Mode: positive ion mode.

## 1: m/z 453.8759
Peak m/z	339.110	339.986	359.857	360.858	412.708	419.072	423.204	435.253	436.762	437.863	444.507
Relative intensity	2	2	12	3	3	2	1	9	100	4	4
Likely inorganic or metal-containing ion. A better scan would help confirm this. Eluted at 357 s.

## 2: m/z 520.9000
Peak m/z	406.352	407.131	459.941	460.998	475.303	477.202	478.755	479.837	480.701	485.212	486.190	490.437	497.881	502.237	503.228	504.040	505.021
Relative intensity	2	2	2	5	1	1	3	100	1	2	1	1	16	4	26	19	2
Likely inorganic or metal-containing ion. A better scan would help confirm this. Eluted at 358 s.

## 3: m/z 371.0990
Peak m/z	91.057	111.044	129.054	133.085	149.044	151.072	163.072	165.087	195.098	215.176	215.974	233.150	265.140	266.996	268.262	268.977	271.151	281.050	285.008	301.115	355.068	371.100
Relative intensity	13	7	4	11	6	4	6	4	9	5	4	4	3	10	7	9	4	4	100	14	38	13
Likely siloxane background ion. A better scan would help confirm this. Eluted at 359 s.

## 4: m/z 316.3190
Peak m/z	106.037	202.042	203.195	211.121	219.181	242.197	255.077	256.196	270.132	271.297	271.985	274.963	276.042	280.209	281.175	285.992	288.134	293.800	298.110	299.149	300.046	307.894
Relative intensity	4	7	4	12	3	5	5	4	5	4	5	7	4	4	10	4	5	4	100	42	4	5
Best ion formula, uncertain: C19H42NO2+. A better scan would help confirm this. Much of the strong signal is not assigned to this ion. Eluted at 361 s.

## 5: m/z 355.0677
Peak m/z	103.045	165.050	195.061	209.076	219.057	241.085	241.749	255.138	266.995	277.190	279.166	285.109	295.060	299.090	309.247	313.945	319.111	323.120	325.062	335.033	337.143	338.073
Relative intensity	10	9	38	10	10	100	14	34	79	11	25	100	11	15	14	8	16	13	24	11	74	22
Likely siloxane background ion. A better scan would help confirm this. Eluted at 367 s.

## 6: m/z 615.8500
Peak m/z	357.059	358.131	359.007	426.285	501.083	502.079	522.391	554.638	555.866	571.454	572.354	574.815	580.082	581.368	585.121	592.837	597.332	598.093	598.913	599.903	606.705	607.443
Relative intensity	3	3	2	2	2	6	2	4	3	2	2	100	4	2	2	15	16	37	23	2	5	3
Likely inorganic or metal-containing ion. A better scan would help confirm this. Eluted at 369 s.

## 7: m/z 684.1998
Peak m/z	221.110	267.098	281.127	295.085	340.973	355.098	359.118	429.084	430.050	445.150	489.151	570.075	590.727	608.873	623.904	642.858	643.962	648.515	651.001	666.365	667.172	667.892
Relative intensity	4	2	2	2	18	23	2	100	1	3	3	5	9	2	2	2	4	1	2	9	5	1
Likely siloxane background ion. A better scan would help confirm this. Eluted at 373 s.

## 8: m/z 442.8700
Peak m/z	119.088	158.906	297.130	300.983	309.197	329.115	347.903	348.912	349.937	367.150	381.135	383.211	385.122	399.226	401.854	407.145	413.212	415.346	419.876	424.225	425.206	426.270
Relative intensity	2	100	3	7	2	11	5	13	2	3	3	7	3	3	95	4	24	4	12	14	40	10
Likely inorganic or metal-containing ion. A better scan would help confirm this. Eluted at 378 s.

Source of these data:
Organism or sample type: Homo sapiens
Instrument: LTQ Orbitrap Velos
Preparation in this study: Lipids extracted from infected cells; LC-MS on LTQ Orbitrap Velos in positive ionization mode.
Dose: MOI 5
Strain: 2B4
Time: 36 h post-infection
Method: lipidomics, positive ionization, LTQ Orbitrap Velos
Material: cells
Treatment: icSARS-CoV delta ORF6 mutant infection
Dataset: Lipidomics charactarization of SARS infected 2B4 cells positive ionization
Tags: proteomics
